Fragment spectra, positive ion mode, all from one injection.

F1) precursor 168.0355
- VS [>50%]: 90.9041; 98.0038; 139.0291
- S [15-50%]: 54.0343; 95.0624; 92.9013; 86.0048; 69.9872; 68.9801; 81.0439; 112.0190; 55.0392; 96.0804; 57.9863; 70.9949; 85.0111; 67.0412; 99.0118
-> No confident formula. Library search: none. RT 20 s.

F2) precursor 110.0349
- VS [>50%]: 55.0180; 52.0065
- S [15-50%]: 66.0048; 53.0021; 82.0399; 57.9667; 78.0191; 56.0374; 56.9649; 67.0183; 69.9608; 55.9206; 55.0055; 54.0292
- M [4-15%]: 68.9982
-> Losses from the precursor: CO to 82.0399. Low-mass fragments fit 55.0180 C3H3O+. No confident formula. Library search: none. RT 23 s.

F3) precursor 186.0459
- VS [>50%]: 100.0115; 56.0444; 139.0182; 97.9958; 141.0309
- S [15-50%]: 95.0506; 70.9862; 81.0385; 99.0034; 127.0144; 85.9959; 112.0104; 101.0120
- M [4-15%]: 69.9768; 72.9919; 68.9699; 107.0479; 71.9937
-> No confident formula. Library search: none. RT 24 s.

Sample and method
Study organism: Marine sponges, algae and tunicates
Study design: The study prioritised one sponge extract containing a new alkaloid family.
Material: marine sponge n-BuOH extract
Method: UPLC-QTOF MS/MS, Agilent 6545
Extract: n-BuOH partition of EtOH extract
Title: Marine Specimens Lab
Repository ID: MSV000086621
